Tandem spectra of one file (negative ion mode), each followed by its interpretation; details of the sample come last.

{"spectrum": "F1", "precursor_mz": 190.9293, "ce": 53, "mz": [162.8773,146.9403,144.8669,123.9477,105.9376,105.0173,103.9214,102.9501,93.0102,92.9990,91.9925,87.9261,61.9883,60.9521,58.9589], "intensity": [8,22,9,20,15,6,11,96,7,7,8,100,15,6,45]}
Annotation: Likely inorganic or metal-containing ion. Observed at 15 s.

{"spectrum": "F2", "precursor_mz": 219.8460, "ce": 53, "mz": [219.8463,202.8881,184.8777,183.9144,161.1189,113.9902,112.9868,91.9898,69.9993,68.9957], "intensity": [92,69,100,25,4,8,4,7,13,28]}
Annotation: Likely inorganic or metal-containing ion. Observed at 18 s.

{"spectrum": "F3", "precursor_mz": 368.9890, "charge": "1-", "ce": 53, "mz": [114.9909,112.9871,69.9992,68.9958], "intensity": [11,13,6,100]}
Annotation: Tentative formulas, best first: C15H5ClF3N2O4-, score 0.15. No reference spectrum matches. Observed at 18 s.

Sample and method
MS platform: Thermo Q Exactive Orbitrap
Run type: blank
Data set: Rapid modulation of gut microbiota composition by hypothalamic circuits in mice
